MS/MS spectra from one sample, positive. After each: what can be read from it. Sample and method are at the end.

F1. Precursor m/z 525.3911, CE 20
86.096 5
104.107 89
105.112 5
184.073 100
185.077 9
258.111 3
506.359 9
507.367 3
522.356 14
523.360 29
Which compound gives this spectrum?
Small ions: 104.107 C5H14NO+, 86.096 C5H12N+. RT 7.1 min.

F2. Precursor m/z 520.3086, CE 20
86.096 5 C5H12N+
104.107 89 C5H14NO+
105.110 5
184.072 100 C5H15NO4P+
185.076 5
258.109 2
502.330 4
504.344 3
506.361 2
518.325 2
Identity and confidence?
Tentatively the lipid LPC 17:3;O (C25H46NO8P, [M+H]+). RT 7.0 min.

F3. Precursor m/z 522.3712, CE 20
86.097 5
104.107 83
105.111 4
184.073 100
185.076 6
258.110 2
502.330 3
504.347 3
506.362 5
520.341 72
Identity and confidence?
Small ions: 104.107 C5H14NO+, 86.097 C5H12N+. RT 7.3 min.

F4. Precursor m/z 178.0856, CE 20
132.044 16 C8H6NO+
134.097 8 C9H12N+
178.086 100 C10H12NO2+ (precursor)
What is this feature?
C10H12NO2+; most likely C10H11NO2 as [M+H]+. No structure assigned. RT 7.7 min.

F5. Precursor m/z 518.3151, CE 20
86.097 6 C5H12N+
104.107 86 C5H14NO+
105.110 3
184.073 100
185.076 3
258.109 4
459.251 3
502.332 7
503.329 3
518.321 9 C24H50NNaO7P+ (precursor)
Identity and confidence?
Ion formula probably C24H50NNaO7P+. Another ion of the same compound would help confirm this. RT 7.5 min.

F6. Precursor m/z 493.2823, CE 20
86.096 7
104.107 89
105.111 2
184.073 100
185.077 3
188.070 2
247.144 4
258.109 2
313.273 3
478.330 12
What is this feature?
Small ions: 104.107 C5H14NO+, 86.096 C5H12N+. RT 7.1 min.

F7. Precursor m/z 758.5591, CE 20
184.073 79 C5H15NO4P+
185.075 6
756.556 3
758.568 100 C42H81NO8P+ (precursor)
What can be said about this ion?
C42H81NO8P+; most likely C42H80NO8P as [M+H]+. No structure assigned. This scan alone may not settle the call. RT 7.4 min.

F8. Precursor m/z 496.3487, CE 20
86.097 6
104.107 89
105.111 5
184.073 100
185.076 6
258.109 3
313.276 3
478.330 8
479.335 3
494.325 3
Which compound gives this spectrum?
Small ions: 104.107 C5H14NO+, 86.097 C5H12N+. RT 7.6 min.

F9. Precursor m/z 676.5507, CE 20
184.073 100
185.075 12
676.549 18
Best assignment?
Tentatively the lipid SM 32:1;O2 (C37H75N2O6P, [M+H]+). The selected precursor is its M+1 isotope peak. RT 7.4 min.

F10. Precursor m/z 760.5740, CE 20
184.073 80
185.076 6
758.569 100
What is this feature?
Ion formula probably C42H83NO8P+. This scan alone may not settle the call. RT 7.0 min.

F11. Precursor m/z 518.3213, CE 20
86.096 6 C5H12N+
104.107 88 C5H14NO+
105.110 5
184.073 100 C5H15NO4P+
185.075 4
258.107 3
337.272 4
502.327 9
504.345 3
518.322 7 C26H49NO7P+ (precursor)
What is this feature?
C26H49NO7P+; most likely C26H48NO7P as [M+H]+. No structure assigned. Likely class: Glycerophospholipids. RT 7.6 min.

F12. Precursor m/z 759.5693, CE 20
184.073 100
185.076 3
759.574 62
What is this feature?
Likely the lipid PC 34:2 (C42H80NO8P, [M+H]+). The selected precursor is its M+1 isotope peak. RT 7.4 min.

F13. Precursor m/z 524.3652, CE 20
86.097 3
104.107 69 C5H14NO+
105.111 4
184.073 69 C5H15NO4P+
185.076 5
504.347 2
506.362 4 C26H53NO6P+
521.345 2
522.356 56
524.372 100 C26H55NO7P+ (precursor)
What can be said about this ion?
The ion is C26H55NO7P+. Likely class: Glycerophospholipids. This scan alone may not settle the call. RT 7.4 min.

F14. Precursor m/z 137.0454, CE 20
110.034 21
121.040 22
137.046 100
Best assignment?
The ion is C5H5N4O+. This scan alone may not settle the call. RT 7.6 min.

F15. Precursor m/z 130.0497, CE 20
84.045 100 C4H6NO+
85.049 6
130.050 9 C5H8NO3+ (precursor)
What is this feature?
C5H8NO3+; most likely C5H7NO3 as [M+H]+. No structure assigned. This scan alone may not settle the call. RT 7.7 min.
Chance of each structure for C5H7NO3 [M+H]+: Pyroglutamic acid, O=C1CCC(C(=O)O)N1 20%; 4-hydroxy-2,3-dihydro-1H-pyrrole-2-carboxylic acid, O=C(O)C1CC(O)=CN1 6%; 3,4-dihydro-2H-1,4-oxazine-3-carboxylic acid, O=C(O)C1COC=CN1 5%; not listed 69%

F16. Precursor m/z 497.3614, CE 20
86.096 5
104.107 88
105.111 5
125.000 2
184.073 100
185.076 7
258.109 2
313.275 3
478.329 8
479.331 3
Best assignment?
Small ions: 104.107 C5H14NO+, 86.096 C5H12N+. RT 7.7 min.

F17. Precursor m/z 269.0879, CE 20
136.062 4
137.046 100 C5H5N4O+ from *n1cnc2c(=O)nc[nH]c21
138.049 5
Identity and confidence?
[M+H]+ of C10H12N4O5: Inosine, O=c1nc[nH]c2c1ncn2C1OC(CO)C(O)C1O. RT 7.7 min.
Chance of each structure for C10H12N4O5 [M+H]+: Inosine, O=c1nc[nH]c2c1ncn2C1OC(CO)C(O)C1O 91%; not listed 9%

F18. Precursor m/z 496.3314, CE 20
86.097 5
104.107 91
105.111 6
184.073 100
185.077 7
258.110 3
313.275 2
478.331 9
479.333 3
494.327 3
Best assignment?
Small ions: 104.107 C5H14NO+, 86.097 C5H12N+. RT 7.7 min.

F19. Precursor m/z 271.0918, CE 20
137.046 100 C4H9O5+
139.050 37 C6H7N2O2+
Best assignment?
C11H15N2O6+; most likely C11H14N2O6 as [M+H]+. No structure assigned. This scan alone may not settle the call. RT 7.0 min.
Chance of each structure for C11H14N2O6 [M+H]+: 1 Beta-ribofuranosylpyridin-4-one 3-carboxamide, NC(=O)c1cn(C2OC(CO)C(O)C2O)ccc1=O 13%; NC(=O)c1cccn(C2OC(CO)C(O)C2O)c1=O 5%; not listed 82%

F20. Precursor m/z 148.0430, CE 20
84.045 100 C4H6NO+
130.050 48
Identity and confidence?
C5H10NO2S+; most likely C5H9NO2S as [M+H]+. No structure assigned. RT 7.6 min.

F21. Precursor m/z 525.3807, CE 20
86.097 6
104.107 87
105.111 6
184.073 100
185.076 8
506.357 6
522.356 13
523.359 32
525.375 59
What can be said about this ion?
Small ions: 104.107 C5H14NO+, 86.097 C5H12N+. RT 7.2 min.

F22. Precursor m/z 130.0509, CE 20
73.064 65
84.044 100 C4H6NO+
Annotation?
The ion is C5H8NO3+. RT 7.3 min.
Chance of each structure for C5H7NO3 [M+H]+: 4-hydroxy-2,3-dihydro-1H-pyrrole-2-carboxylic acid, O=C(O)C1CC(O)=CN1 5%; Pyroglutamic acid, O=C1CCC(C(=O)O)N1 5%; 1-formylazetidine-2-carboxylic acid, O=CN1CCC1C(=O)O 4%; not listed 86%

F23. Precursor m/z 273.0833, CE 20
137.045 100 C5H5N4O+
138.049 5
Identity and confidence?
Ion formula probably C10H9N8O2+. RT 7.1 min.

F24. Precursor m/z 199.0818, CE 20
137.045 100 C5H5N4O+
157.072 24 C5H9N4O2+
181.072 43 C7H9N4O2+
What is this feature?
C7H11N4O3+; most likely C7H10N4O3 as [M+H]+. No structure assigned. RT 7.3 min.

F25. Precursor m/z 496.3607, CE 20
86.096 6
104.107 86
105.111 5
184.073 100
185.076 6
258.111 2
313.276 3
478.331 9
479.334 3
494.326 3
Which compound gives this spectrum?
Small ions: 104.107 C5H14NO+, 86.096 C5H12N+. Candidate ion formulas, none certain: C26H51NNaO6+, score 0.14. RT 7.1 min.

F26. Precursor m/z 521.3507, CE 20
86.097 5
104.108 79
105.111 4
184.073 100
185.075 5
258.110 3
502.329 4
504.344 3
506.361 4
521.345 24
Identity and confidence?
Small ions: 104.108 C5H14NO+, 86.097 C5H12N+. RT 7.6 min.

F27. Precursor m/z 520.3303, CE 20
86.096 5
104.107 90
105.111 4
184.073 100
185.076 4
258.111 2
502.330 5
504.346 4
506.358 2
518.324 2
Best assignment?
Small ions: 104.107 C5H14NO+, 86.096 C5H12N+. RT 7.2 min.

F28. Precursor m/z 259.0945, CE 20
84.045 34 C4H6NO+
130.050 100 C5H8NO3+
131.054 5
What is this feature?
The ion is C10H15N2O6+. Likely class: Carboxylic acids and derivatives. RT 7.6 min.

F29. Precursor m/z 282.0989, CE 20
73.028 73 C3H5O2+
152.033 100 C7H6NO3+
282.102 74 C10H20NO6S+ (precursor)
What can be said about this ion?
Ion formula probably C10H20NO6S+. Another ion of the same compound would help confirm this. RT 7.6 min.

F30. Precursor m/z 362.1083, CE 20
125.059 14 C7H9O2+
151.039 12 C8H7O3+
169.049 100 C8H9O4+
170.053 11
Best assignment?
[M+NH4]+ of C14H16O10; a weak lead is Vanillic acid 4-O-glucuronide, COc1cc(C(=O)O)ccc1OC1OC(C(=O)O)C(O)C(O)C1O or something close to it. RT 7.4 min.
Chance of each structure for C14H16O10 [M+NH4]+: Vanillic acid 4-O-glucuronide, COc1cc(C(=O)O)ccc1OC1OC(C(=O)O)C(O)C(O)C1O 9%; Vanillic acid glucuronide, COc1cc(C(=O)OC2OC(C(=O)O)C(O)C(O)C2O)ccc1O 8%; Isovanillic acid glucuronide, COc1ccc(C(=O)OC2OC(C(=O)O)C(O)C(O)C2O)cc1O 3%; not listed 80%

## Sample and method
Organism: Homo sapiens
MS platform: Bruker Impact II QqTOF
Clinical group: compensated NAFLD-related cirrhosis
Method: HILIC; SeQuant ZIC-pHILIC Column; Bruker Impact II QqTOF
Material: serum
This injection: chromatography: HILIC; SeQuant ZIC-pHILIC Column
Study: Cirrhosis-related metabolomics study
Repository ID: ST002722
